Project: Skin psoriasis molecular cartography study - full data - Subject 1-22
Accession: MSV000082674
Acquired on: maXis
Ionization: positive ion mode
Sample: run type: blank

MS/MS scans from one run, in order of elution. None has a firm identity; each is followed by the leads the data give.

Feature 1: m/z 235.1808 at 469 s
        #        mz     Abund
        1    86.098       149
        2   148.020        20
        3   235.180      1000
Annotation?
Tentative composition C14H23N2O+. This scan alone may not settle the call.

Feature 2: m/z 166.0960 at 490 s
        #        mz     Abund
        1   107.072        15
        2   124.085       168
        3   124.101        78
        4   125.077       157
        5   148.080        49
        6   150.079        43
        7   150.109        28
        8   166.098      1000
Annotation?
C8H12N3O+; most likely C8H11N3O as [M+H]+. No structure assigned.

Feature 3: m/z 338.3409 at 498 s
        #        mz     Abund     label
        1    95.086        42  C7H11+
        2    97.101        34  C7H13+
        3   100.074        37
        4   128.107        31 C7H14NO+
        5   237.220        26 C16H29O+
        6   254.253        49
        7   268.261        31
        8   303.303        66 C22H39+
        9   321.315       108 C22H41O+
       10   338.342      1000 C22H44NO+ precursor
Best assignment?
Likely the lipid FA 22:1 amide (C22H43NO, [M+H]+). Estimated probability 0.89.

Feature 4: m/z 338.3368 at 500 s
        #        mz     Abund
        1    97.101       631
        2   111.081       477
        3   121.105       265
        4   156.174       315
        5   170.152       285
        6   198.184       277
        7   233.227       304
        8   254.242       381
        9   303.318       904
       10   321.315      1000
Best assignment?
Small ions: 111.081 C7H11O+, 97.101 C7H13+. No confident formula. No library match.

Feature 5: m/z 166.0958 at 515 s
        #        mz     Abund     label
        1   124.086       290 C6H10N3+
        2   125.068        46
        3   126.066        25 C5H8N3O+
        4   148.093        77
        5   166.097      1000 C8H12N3O+ precursor
What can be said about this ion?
Tentative composition C8H12N3O+. Likely class: Organonitrogen compounds. Estimated probability 0.68.

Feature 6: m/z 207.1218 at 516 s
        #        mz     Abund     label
        1   104.051        58
        2   106.065        54  C7H8N+
        3   148.088        53 C8H10N3+
        4   148.121        38
        5   165.114       157 C8H13N4+
        6   166.095        35 C6H13N3NaO+
        7   166.116        86
        8   207.123      1000 C8H16N4NaO+ precursor
Annotation?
Tentative composition C8H16N4NaO+. Another ion of the same compound would help confirm this. Estimated probability 0.79.

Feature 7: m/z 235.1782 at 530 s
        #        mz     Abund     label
        1    86.096       113 C5H12N+
        2    87.097        17
        3   175.113        11
        4   177.095        18
        5   179.107        13
        6   193.068        17
        7   235.179      1000 C14H23N2O+ precursor
What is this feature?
C14H23N2O+; most likely C14H22N2O as [M+H]+. No structure assigned. Estimated probability 0.85.

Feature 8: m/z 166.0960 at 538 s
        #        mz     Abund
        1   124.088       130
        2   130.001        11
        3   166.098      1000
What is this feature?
Tentative composition C8H12N3O+. This scan alone may not settle the call.

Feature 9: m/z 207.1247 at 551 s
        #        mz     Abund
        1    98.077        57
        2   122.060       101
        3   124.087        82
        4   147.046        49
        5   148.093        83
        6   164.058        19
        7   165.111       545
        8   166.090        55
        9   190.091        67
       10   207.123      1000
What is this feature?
Ion formula C10H15N4O+; adduct and structure open. This scan alone may not settle the call.

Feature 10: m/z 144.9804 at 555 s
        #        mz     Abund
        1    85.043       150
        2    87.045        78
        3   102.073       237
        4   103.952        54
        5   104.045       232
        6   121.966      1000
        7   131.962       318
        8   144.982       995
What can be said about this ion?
Tentative composition C2H7ClO3P+. This scan alone may not settle the call. Some main peaks are unassigned, so the spectrum may be mixed.

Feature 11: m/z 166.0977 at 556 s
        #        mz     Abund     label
        1    85.038        33
        2   124.086       235 C6H10N3+
        3   125.073        54
        4   125.112        32
        5   126.081        11
        6   126.102        35
        7   149.110         8
        8   166.097      1000 C8H12N3O+ precursor
Which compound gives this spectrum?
C8H12N3O+; most likely C8H11N3O as [M+H]+. No structure assigned. This scan alone may not settle the call. Estimated probability 0.73.
Possible structures for C8H11N3O [M+H]+ (probability): N-(2,5-dimethylpyrimidin-4-yl)acetamide, CC(=O)Nc1nc(C)ncc1C (in silico), p=0.06; CC(=O)Nc1cnc(C)nc1C (in silico), p=0.03; CC(=O)Nc1nc(C)cnc1C (in silico), p=0.03; other, p=0.88

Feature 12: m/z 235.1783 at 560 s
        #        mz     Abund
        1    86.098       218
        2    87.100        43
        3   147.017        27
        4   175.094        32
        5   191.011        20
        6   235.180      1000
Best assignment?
Tentative composition C14H23N2O+. This scan alone may not settle the call.

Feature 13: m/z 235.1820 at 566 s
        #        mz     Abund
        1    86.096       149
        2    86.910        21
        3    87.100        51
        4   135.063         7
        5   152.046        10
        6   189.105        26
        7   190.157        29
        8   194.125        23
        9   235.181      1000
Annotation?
Ion formula C14H23N2O+; adduct and structure open. This scan alone may not settle the call.

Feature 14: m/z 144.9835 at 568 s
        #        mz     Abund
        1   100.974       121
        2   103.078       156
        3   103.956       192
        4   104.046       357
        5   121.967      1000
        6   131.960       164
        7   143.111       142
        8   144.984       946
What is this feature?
Tentative composition C5H2N2NaS+. This scan alone may not settle the call. Some main peaks are unassigned, so the spectrum may be mixed.

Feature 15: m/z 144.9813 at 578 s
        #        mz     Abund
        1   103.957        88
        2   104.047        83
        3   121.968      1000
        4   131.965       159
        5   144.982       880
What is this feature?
Likely inorganic or metal-containing ion. Estimated probability 0.80.

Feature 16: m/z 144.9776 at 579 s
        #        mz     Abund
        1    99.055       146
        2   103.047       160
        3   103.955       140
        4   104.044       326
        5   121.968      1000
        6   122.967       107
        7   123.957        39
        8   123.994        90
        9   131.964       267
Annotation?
Likely inorganic or metal-containing ion. Estimated probability 0.80.

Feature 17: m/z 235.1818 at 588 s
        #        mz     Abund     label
        1    86.097       144 C5H12N+
        2   152.006         8
        3   168.036        20
        4   169.030        12
        5   235.182      1000 C14H23N2O+ precursor
Annotation?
Tentative composition C14H23N2O+. Estimated probability 0.52.

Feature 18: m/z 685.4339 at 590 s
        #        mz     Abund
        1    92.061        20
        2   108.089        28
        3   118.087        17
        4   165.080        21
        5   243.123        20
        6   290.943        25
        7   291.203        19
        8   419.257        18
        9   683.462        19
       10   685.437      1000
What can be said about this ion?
Ion formula C42H63NaO4P+; adduct and structure open. Another ion of the same compound would help confirm this.
